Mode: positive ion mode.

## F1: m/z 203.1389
86.0962/999 [C5H12N+]; 146.1173/368 [C7H16NO2+ (loss of C2H3NO)];
143.1177/335 [C7H15N2O+ (loss of C2H4O2)]; 203.1392/32 [C9H19N2O3+ precursor];
171.1128/31
Interpretation: [M+H]+ of C9H18N2O3; a weak lead is methyl (2S)-2-[(2-aminoacetyl)amino]-4-methylpentanoate, COC(=O)C(CC(C)C)NC(=O)CN or something close to it. Class: Carboxylic acids and derivatives. Elutes at 3.7 min.
Candidates for C9H18N2O3 [M+H]+, with the chance of each: 66% methyl (2S)-2-[(2-aminoacetyl)amino]-4-methylpentanoate, COC(=O)C(CC(C)C)NC(=O)CN; 3% methyl (2S,3S)-2-[(2-aminoacetyl)amino]-3-methylpentanoate, CCC(C)C(NC(=O)CN)C(=O)OC; 31% none of these

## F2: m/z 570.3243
70.0651/999 [C4H8N+]; 84.0806/447 [C5H10N+];
215.1387/436 [C10H19N2O3+]; 129.1021/330 [C6H13N2O+];
86.0963/258 [C5H12N+]; 72.0807/228 [C4H10N+];
356.1922/210 [C15H26N5O5+]; 110.0712/137 [C5H8N3+];
257.1241/104 [C10H17N4O4+]; 328.1972/103;
136.0754/102 [C8H10NO+]; 129.0658/98 [C5H9N2O2+];
570.3235/86 [C25H44N7O8+ precursor]; 155.0813/80 [C7H11N2O2+];
186.0873/79 [C7H12N3O3+]; 183.1126/67 [C9H15N2O2+];
84.0442/62 [C4H6NO+]; 102.0547/57 [C4H8NO2+]
Interpretation: Tentative composition C25H44N7O8+. Elutes at 3.6 min.

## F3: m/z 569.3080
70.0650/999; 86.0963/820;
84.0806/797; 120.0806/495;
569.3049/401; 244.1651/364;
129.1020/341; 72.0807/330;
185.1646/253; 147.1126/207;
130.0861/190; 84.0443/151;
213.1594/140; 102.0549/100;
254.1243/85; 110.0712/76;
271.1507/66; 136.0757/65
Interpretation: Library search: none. Formula candidates: C29H41N6O6+ 0.08. Fragments with one fitting formula: 147.1126 C6H15N2O2+, 136.0757 C8H10NO+, 130.0861 C6H12NO2+, 129.1020 C6H13N2O+, 120.0806 C8H10N+, 110.0712 C5H8N3+, 102.0549 C4H8NO2+, 86.0963 C5H12N+, 84.0806 C5H10N+, 84.0443 C4H6NO+, 72.0807 C4H10N+, 70.0650 C4H8N+. Often a marker: 120.0806 (phenylalanine immonium), 86.0963 (leucine or isoleucine immonium), 84.0806 (lysine or pipecolate immonium); isomers are possible. Elutes at 3.8 min.

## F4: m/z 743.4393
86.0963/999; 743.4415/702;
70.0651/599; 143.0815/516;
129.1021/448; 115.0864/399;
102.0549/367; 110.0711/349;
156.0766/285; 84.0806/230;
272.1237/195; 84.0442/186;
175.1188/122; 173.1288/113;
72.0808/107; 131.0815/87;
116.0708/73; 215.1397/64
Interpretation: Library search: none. No confident formula. Fragments with one fitting formula: 156.0766 C6H10N3O2+, 143.0815 C6H11N2O2+, 131.0815 C5H11N2O2+, 129.1021 C6H13N2O+, 116.0708 C5H10NO2+, 115.0864 C5H11N2O+, 110.0711 C5H8N3+, 102.0549 C4H8NO2+, 86.0963 C5H12N+, 84.0806 C5H10N+, 84.0442 C4H6NO+, 72.0808 C4H10N+, 70.0651 C4H8N+. Often a marker: 110.0711 (histidine immonium), 86.0963 (leucine or isoleucine immonium), 84.0806 (lysine or pipecolate immonium); isomers are possible. Elutes at 3.6 min.

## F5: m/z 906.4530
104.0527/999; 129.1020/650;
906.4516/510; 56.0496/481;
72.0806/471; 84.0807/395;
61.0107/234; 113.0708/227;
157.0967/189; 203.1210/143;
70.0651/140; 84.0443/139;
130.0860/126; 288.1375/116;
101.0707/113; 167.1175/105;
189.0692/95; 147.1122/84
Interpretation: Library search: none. No confident formula. Fragments with one fitting formula: 167.1175 C9H15N2O+, 157.0967 C7H13N2O2+, 147.1122 C6H15N2O2+, 130.0860 C6H12NO2+, 129.1020 C6H13N2O+, 113.0708 C5H9N2O+, 101.0707 C4H9N2O+, 84.0807 C5H10N+, 84.0443 C4H6NO+, 72.0806 C4H10N+, 70.0651 C4H8N+, 56.0496 C3H6N+. Often a marker: 84.0807 (lysine or pipecolate immonium); isomers are possible. Elutes at 3.6 min.

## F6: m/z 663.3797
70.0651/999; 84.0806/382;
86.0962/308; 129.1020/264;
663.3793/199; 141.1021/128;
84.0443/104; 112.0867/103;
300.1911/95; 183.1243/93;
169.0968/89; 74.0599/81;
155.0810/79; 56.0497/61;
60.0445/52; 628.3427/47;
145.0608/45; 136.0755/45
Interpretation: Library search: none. Formula candidates: C30H55N4O12+ 0.10. Fragments with one fitting formula: 169.0968 C8H13N2O2+, 155.0810 C7H11N2O2+, 141.1021 C7H13N2O+, 129.1020 C6H13N2O+, 112.0867 C5H10N3+, 86.0962 C5H12N+, 84.0806 C5H10N+, 84.0443 C4H6NO+, 74.0599 C3H8NO+, 70.0651 C4H8N+, 60.0445 C2H6NO+, 56.0497 C3H6N+. Often a marker: 86.0962 (leucine or isoleucine immonium), 84.0806 (lysine or pipecolate immonium), 70.0651 (proline immonium); isomers are possible. Elutes at 3.8 min.

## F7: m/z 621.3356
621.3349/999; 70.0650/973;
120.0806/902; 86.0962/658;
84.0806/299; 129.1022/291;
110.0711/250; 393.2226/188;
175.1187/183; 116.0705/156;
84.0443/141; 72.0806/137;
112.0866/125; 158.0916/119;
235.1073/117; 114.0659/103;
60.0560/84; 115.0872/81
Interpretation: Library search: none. No confident formula. Fragments with one fitting formula: 158.0916 C6H12N3O2+, 129.1022 C6H13N2O+, 120.0806 C8H10N+, 116.0705 C5H10NO2+, 114.0659 C4H8N3O+, 112.0866 C5H10N3+, 110.0711 C5H8N3+, 86.0962 C5H12N+, 84.0806 C5H10N+, 84.0443 C4H6NO+, 72.0806 C4H10N+, 70.0650 C4H8N+. Often a marker: 120.0806 (phenylalanine immonium), 110.0711 (histidine immonium), 86.0962 (leucine or isoleucine immonium); isomers are possible. Elutes at 3.6 min.

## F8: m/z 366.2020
86.0963/999 [C5H12N+]; 157.1334/566 [C8H17N2O+];
185.1281/279 [C9H17N2O2+]; 182.0812/158 [C9H12NO3+];
136.0754/129 [C8H10NO+]; 70.0651/114 [C4H8N+];
120.0807/91 [C8H10N+]; 165.0548/63 [C9H9O3+];
84.0807/62 [C5H10N+]; 72.0807/32;
129.1019/32; 110.0712/23;
123.0439/22; 233.1639/21;
119.0481/19; 118.1164/17;
120.0357/17; 295.1634/17
Interpretation: [M+H]+ of C18H27N3O5; a weak lead is Ala-Ile-Tyr, CCC(C)C(NC(=O)C(C)N)C(=O)NC(Cc1ccc(O)cc1)C(=O)O or something close to it. Class: Polypeptides. Elutes at 3.6 min.
Candidates for C18H27N3O5 [M+H]+, with the chance of each: 17% Ile-Ala-Tyr, CCC(C)C(N)C(=O)NC(C)C(=O)NC(Cc1ccc(O)cc1)C(=O)O; 10% Ala-Ile-Tyr, CCC(C)C(NC(=O)C(C)N)C(=O)NC(Cc1ccc(O)cc1)C(=O)O; 6% Leu-Ala-Tyr, CC(C)CC(N)C(=O)NC(C)C(=O)NC(Cc1ccc(O)cc1)C(=O)O; 67% none of these

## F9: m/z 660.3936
84.0806/999 [C5H10N+]; 660.3914/501 [C29H54N7O10+ precursor];
86.0963/487 [C5H12N+]; 70.0651/371 [C4H8N+];
129.1020/290 [C6H13N2O+]; 143.1177/142 [C7H15N2O+];
110.0711/140 [C5H8N3+]; 72.0806/119 [C4H10N+];
84.0442/98 [C4H6NO+]; 74.0599/80 [C3H8NO+];
171.1126/70 [C8H15N2O2+]; 56.0496/55 [C3H6N+];
152.1436/39; 69.0699/35;
102.0548/31; 75.0552/30;
130.0501/30; 120.0807/29
Interpretation: Tentative composition C29H54N7O10+. This spectrum alone may not be enough to confirm it. Elutes at 3.6 min.

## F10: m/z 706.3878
70.0651/999 [C4H8N+]; 706.3871/817 [C32H52N9O9+ precursor];
136.0755/317 [C8H10NO+]; 303.1448/162 [C15H19N4O3+];
155.0814/157 [C7H11N2O2+]; 84.0807/137 [C5H10N+];
72.0807/130 [C4H10N+]; 112.0868/120 [C5H10N3+];
86.0962/112 [C5H12N+]; 132.1016/103 [C6H14NO2+];
129.1022/86 [C6H13N2O+]; 84.0443/85 [C4H6NO+];
127.0864/80 [C6H11N2O+]; 74.0598/76 [C3H8NO+];
115.0861/68 [C5H11N2O+]; 110.0714/63 [C5H8N3+];
261.1232/56 [C14H17N2O3+]; 95.0603/52 [C5H7N2+]
Interpretation: Tentative composition C32H52N9O9+. This ion alone may not settle the call. Elutes at 3.6 min.

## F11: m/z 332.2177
173.1283/999 [C8H17N2O2+]; 201.1232/393 [C9H17N2O3+];
72.0807/390 [C4H10N+]; 74.0599/273 [C3H8NO+];
101.0708/237 [C4H9N2O+]; 86.0963/193 [C5H12N+];
128.1068/140 [C7H14NO+]; 187.1438/126 [C9H19N2O2+];
56.0497/76 [C3H6N+]; 129.1021/71 [C6H13N2O+];
70.0651/67 [C4H8N+]; 215.1387/61 [C10H19N2O3+];
58.0652/51 [C3H8N+]; 84.0443/51 [C4H6NO+];
110.0963/47 [C7H12N+]; 203.1272/41;
259.1900/38; 55.0544/33
Interpretation: C15H30N3O5+; most likely C15H29N3O5 as [M+H]+. No structure assigned. Elutes at 3.7 min.
Candidates for C15H29N3O5 [M+H]+, with the chance of each: 20% Thr-Val-Leu, CC(C)CC(NC(=O)C(NC(=O)C(N)C(C)O)C(C)C)C(=O)O; 14% Thr-Val-Ile, CCC(C)C(NC(=O)C(NC(=O)C(N)C(C)O)C(C)C)C(=O)O; 66% none of these

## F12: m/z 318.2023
159.1126/999 [C7H15N2O2+]; 72.0807/657 [C4H10N+];
86.0963/488 [C5H12N+]; 187.1075/405 [C8H15N2O3+];
173.1283/356 [C8H17N2O2+]; 60.0445/263 [C2H6NO+];
114.0912/193 [C6H12NO+]; 87.0552/183 [C3H7N2O+];
201.1232/152 [C9H17N2O3+]; 132.1018/63 [C6H14NO2+];
55.0544/40 [C4H7+]; 128.1069/32;
118.0861/25; 205.1185/22;
70.0287/18; 231.1697/17;
96.0806/17; 70.0650/15
Interpretation: [M+H]+ of C14H27N3O5; a weak lead is Ser-Val-Leu, CC(C)CC(NC(=O)C(NC(=O)C(N)CO)C(C)C)C(=O)O or something close to it. Class: Carboxylic acids and derivatives. Elutes at 3.7 min.
Candidates for C14H27N3O5 [M+H]+, with the chance of each: 20% Ser-Val-Ile, CCC(C)C(NC(=O)C(NC(=O)C(N)CO)C(C)C)C(=O)O; 15% Ser-Val-Leu, CC(C)CC(NC(=O)C(NC(=O)C(N)CO)C(C)C)C(=O)O; 7% Ser-Leu-Val, CC(C)CC(NC(=O)C(N)CO)C(=O)NC(C(=O)O)C(C)C; 58% none of these

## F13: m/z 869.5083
70.0651/999 [C4H8N+]; 86.0963/297 [C5H12N+];
869.5089/255 [C39H69N10O12+ precursor]; 84.0806/244 [C5H10N+];
199.1075/197 [C9H15N2O3+]; 227.1021/166 [C10H15N2O4+];
129.1020/139 [C6H13N2O+]; 657.3561/114;
72.0807/104 [C4H10N+]; 204.1348/92 [C8H18N3O3+];
110.0709/75 [C5H8N3+]; 84.0445/74 [C4H6NO+];
120.0806/65 [C8H10N+]; 318.1772/60;
130.0861/50 [C6H12NO2+]; 301.1515/46;
470.2228/44; 87.0552/42 [C3H7N2O+]
Interpretation: C39H69N10O12+; most likely C39H68N10O12 as [M+H]+. No structure assigned. Elutes at 3.7 min.

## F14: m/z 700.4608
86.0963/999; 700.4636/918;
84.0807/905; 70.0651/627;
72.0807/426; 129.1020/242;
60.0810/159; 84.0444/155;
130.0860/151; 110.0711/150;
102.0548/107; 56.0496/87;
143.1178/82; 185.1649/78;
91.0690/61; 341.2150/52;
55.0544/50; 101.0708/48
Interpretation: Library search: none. No confident formula. Fragments with one fitting formula: 143.1178 C7H15N2O+, 130.0860 C6H12NO2+, 129.1020 C6H13N2O+, 110.0711 C5H8N3+, 102.0548 C4H8NO2+, 86.0963 C5H12N+, 84.0807 C5H10N+, 84.0444 C4H6NO+, 72.0807 C4H10N+, 70.0651 C4H8N+, 60.0810 C3H10N+, 56.0496 C3H6N+, 55.0544 C4H7+. Often a marker: 110.0711 (histidine immonium), 86.0963 (leucine or isoleucine immonium), 84.0807 (lysine or pipecolate immonium); isomers are possible. Elutes at 3.6 min.

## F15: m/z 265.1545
72.0807/999 [C4H10N+]; 120.0806/122 [C8H10N+];
166.0861/117 [C9H12NO2+ (loss of C5H9NO)]; 55.0544/95 [C4H7+];
265.1538/51 [C14H21N2O3+ precursor]; 91.0623/14
Interpretation: Likely Valylphenylalanine, CC(C)C(N)C(=O)NC(Cc1ccccc1)C(=O)O or a close isomer (C14H20N2O3, [M+H]+). Class: Carboxylic acids and derivatives. Elutes at 3.6 min.
Candidates for C14H20N2O3 [M+H]+, with the chance of each: 77% Valylphenylalanine, CC(C)C(N)C(=O)NC(Cc1ccccc1)C(=O)O; 23% none of these

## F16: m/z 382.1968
110.0711/999 [C5H8N3+]; 173.1283/464 [C8H17N2O2+];
86.0963/458 [C5H12N+]; 251.1496/314 [C11H23O6+];
223.1549/190; 201.1230/173 [C9H17N2O3+];
178.1337/159 [C10H16N3+]; 60.0445/104 [C2H6NO+];
182.0812/90 [C9H12NO3+]; 83.0602/82 [C4H7N2+];
87.0552/74 [C3H7N2O+]; 136.0757/72 [C8H10NO+];
93.0445/55 [C5H5N2+]; 138.0661/47 [C6H8N3O+];
95.0604/46 [C5H7N2+]; 165.0540/44 [C9H9O3+];
128.1070/39; 70.0649/35
Interpretation: C18H28N3O6+; most likely C18H27N3O6 as [M+H]+. No structure assigned. Class: Polypeptides. Elutes at 3.6 min.
Candidates for C18H27N3O6 [M+H]+, with the chance of each: 6% Ser-Ile-Tyr, CCC(C)C(NC(=O)C(N)CO)C(=O)NC(Cc1ccc(O)cc1)C(=O)O; 6% Ser-Leu-Tyr, CC(C)CC(NC(=O)C(N)CO)C(=O)NC(Cc1ccc(O)cc1)C(=O)O; 88% none of these

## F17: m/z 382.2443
110.0711/999 [C5H8N3+]; 86.0963/531 [C5H12N+];
173.1283/502 [C8H17N2O2+]; 251.1496/271 [C12H19N4O2+];
382.2439/184 [C18H32N5O4+ precursor]; 223.1549/161 [C11H19N4O+];
178.1334/148 [C10H16N3+]; 201.1231/147 [C9H17N2O3+];
60.0445/113 [C2H6NO+]; 87.0552/84 [C3H7N2O+];
136.0756/80 [C8H10NO+]; 83.0602/79 [C4H7N2+];
182.0807/76 [C9H12NO3+]; 93.0446/69 [C5H5N2+];
95.0603/49 [C5H7N2+]; 128.1067/42 [C7H14NO+];
70.0651/40; 165.0541/39
Interpretation: [M+H]+ of C18H31N5O4; a weak lead is CCC(C)C(NC(=O)C(Cc1cnc[nH]1)NC(=O)C(N)CC(C)C)C(=O)O or something close to it. Class: Polypeptides. Elutes at 3.6 min.

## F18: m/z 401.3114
84.0807/999 [C5H10N+]; 401.3131/502 [C20H41N4O4+ precursor];
86.0963/171 [C5H12N+]; 183.1490/135 [C10H19N2O+];
72.0807/123 [C4H10N+]; 70.0651/118 [C4H8N+];
129.1385/73 [C7H17N2+]; 228.2066/55 [C12H26N3O+];
138.1277/38; 56.0497/29;
112.1121/24; 129.1020/22;
146.1175/22; 98.0963/22;
85.0646/20; 102.0912/19;
256.2031/19; 116.0704/18
Interpretation: Tentative composition C20H41N4O4+. Elutes at 3.7 min.

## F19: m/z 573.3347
86.0963/999 [C5H12N+]; 573.3326/728 [C24H45N8O8+ precursor];
70.0651/563 [C4H8N+]; 84.0806/445 [C5H10N+];
129.1022/238 [C6H13N2O+]; 72.0807/203 [C4H10N+];
84.0443/187 [C4H6NO+]; 175.1188/116 [C6H15N4O2+];
185.0914/103 [C8H13N2O3+]; 116.0706/86 [C5H10NO2+];
101.0708/82 [C4H9N2O+]; 56.0496/79 [C3H6N+];
74.0599/65 [C3H8NO+]; 102.0549/63 [C4H8NO2+];
104.0525/59; 110.0711/56 [C5H8N3+];
157.1336/54 [C8H17N2O+]; 115.0862/53 [C5H11N2O+]
Interpretation: Tentative composition C24H45N8O8+. Elutes at 3.6 min.

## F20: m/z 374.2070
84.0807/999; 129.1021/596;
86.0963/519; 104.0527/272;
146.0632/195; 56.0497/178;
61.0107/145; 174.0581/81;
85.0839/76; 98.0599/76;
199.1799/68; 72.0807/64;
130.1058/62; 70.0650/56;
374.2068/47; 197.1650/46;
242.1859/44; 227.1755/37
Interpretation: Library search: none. Formula candidates: C20H28N3O4+ 0.36. Fragments with one fitting formula: 129.1021 C6H13N2O+, 98.0599 C5H8NO+, 86.0963 C5H12N+, 84.0807 C5H10N+, 72.0807 C4H10N+, 70.0650 C4H8N+, 56.0497 C3H6N+. Often a marker: 86.0963 (leucine or isoleucine immonium), 84.0807 (lysine or pipecolate immonium); isomers are possible. Elutes at 3.6 min.

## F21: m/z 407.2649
84.0807/999 [C5H10N+]; 129.1021/605 [C6H13N2O+];
407.2642/275 [C21H35N4O4+ precursor]; 86.0963/134 [C5H12N+];
242.1858/76 [C12H24N3O2+]; 197.1646/47 [C11H21N2O+];
101.1072/41 [C5H13N2+]; 120.0806/37;
279.1700/32; 70.0651/28;
56.0496/25; 152.1432/22;
224.1754/21; 225.1596/14;
72.0807/12; 111.0914/11;
260.1958/11; 390.2380/11
Interpretation: C21H35N4O4+; most likely C21H34N4O4 as [M+H]+. No structure assigned. Class: Polypeptides. Elutes at 3.8 min.
Candidates for C21H34N4O4 [M+H]+, with the chance of each: 17% Lys-Leu-Phe, CC(C)CC(NC(=O)C(N)CCCCN)C(=O)NC(Cc1ccccc1)C(=O)O; 12% Lys-Ile-Phe, CCC(C)C(NC(=O)C(N)CCCCN)C(=O)NC(Cc1ccccc1)C(=O)O; 5% Leu-Lys-Phe, CC(C)CC(N)C(=O)NC(CCCCN)C(=O)NC(Cc1ccccc1)C(=O)O; 66% none of these

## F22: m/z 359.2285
86.0963/999 [C5H12N+]; 72.0807/647 [C4H10N+];
132.1017/595 [C6H14NO2+]; 182.1286/523 [C9H16N3O+];
83.0602/498 [C4H7N2+]; 341.2174/459 [C16H29N4O4+ (loss of H2O)];
183.1125/440 [C9H15N2O2+]; 84.0443/398 [C4H6NO+];
200.1391/212 [C9H18N3O2+]; 138.0913/190 [C8H12NO+];
210.1233/168 [C10H16N3O2+]; 228.1342/144 [C10H18N3O3+];
118.0860/129 [C5H12NO2+]; 70.0651/105 [C4H8N+];
155.1175/104 [C8H15N2O+]; 101.0708/99 [C4H9N2O+];
196.1431/83; 129.0658/77 [C5H9N2O2+]
Interpretation: [M+H]+ of C16H30N4O5; a weak lead is Gln-Val-Leu, CC(C)CC(NC(=O)C(NC(=O)C(N)CCC(N)=O)C(C)C)C(=O)O or something close to it. Elutes at 3.6 min.
Candidates for C16H30N4O5 [M+H]+, with the chance of each: 33% Gln-Val-Leu, CC(C)CC(NC(=O)C(NC(=O)C(N)CCC(N)=O)C(C)C)C(=O)O; 12% Gln-Val-Ile, CCC(C)C(NC(=O)C(NC(=O)C(N)CCC(N)=O)C(C)C)C(=O)O; 55% none of these

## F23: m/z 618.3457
86.0963/999 [C5H12N+]; 70.0650/311 [C4H8N+];
72.0807/310 [C4H10N+]; 84.0442/157 [C4H6NO+];
141.0658/136 [C6H9N2O2+]; 254.1493/132 [C12H20N3O3+];
84.0806/130 [C5H10N+]; 230.1130/126 [C9H16N3O4+];
248.1237/126 [C9H18N3O5+]; 272.1598/108 [C12H22N3O4+];
371.2278/95; 231.0973/85 [C9H15N2O5+];
74.0599/79 [C3H8NO+]; 129.1022/75 [C6H13N2O+];
83.0601/65 [C4H7N2+]; 120.0652/55 [C4H10NO3+];
113.0708/53 [C5H9N2O+]; 101.0708/51 [C4H9N2O+]
Interpretation: Tentative composition C26H48N7O10+. Elutes at 3.6 min.
Candidates for C26H47N7O10 [M+H]+, with the chance of each: 12% CC(C)CC(NC(=O)C(NC(=O)CN)C(C)O)C(=O)NC(C(=O)NC(CCC(N)=O)C(=O)NC(C(=O)O)C(C)O)C(C)C (in silico); 88% none of these

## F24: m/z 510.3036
110.0711/999 [C5H8N3+]; 510.3027/394 [C23H40N7O6+ precursor];
251.1497/376 [C12H19N4O2+]; 223.1549/222 [C11H19N4O+];
86.0963/217 [C5H12N+]; 178.1336/216 [C10H16N3+];
83.0602/94 [C4H7N2+]; 242.1491/84 [C11H20N3O3+];
361.1972/80 [C17H25N6O3+]; 95.0602/63 [C5H7N2+];
84.0807/56 [C5H10N+]; 70.0651/54 [C4H8N+];
379.2078/54 [C17H27N6O4+]; 93.0446/52 [C5H5N2+];
260.1598/45 [C11H22N3O4+]; 138.0661/41 [C6H8N3O+];
84.0442/38; 492.2921/34
Interpretation: C23H40N7O6+; most likely C23H39N7O6 as [M+H]+. No structure assigned. Elutes at 3.7 min.

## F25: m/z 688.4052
86.0963/999 [C5H12N+]; 688.4045/696 [C31H58N7O8S+ precursor];
70.0650/552 [C4H8N+]; 72.0807/388 [C4H10N+];
244.1651/350 [C11H22N3O3+]; 84.0806/226 [C5H10N+];
183.1125/173 [C9H15N2O2+]; 129.1021/133 [C6H13N2O+];
147.1126/117 [C6H15N2O2+]; 296.1962/110 [C15H26N3O3+];
130.0860/103 [C6H12NO2+]; 201.1229/93 [C9H17N2O3+];
128.1067/77 [C7H14NO+]; 226.1545/72 [C11H20N3O2+];
173.1281/67 [C8H17N2O2+]; 314.2065/59 [C15H28N3O4+];
104.0526/57 [C4H10NS+]; 69.0698/53 [C5H9+]
Interpretation: Tentative composition C31H58N7O8S+. Elutes at 3.7 min.
Candidates for C31H57N7O8S [M+H]+, with the chance of each: 21% CCC(C)C(NC(=O)C(NC(=O)C(N)C(C)C)C(C)O)C(=O)NC(CCSC)C(=O)N1CCCC1C(=O)NC(CCCCN)C(=O)O; 79% none of these

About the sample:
Organism or sample type: Mus musculus
MS platform: Q Exactive
Genotype: Baat knockout
Extract: 70% methanol
Material: duodenum
Data set: BAAT knockout mouse metabolome
MassIVE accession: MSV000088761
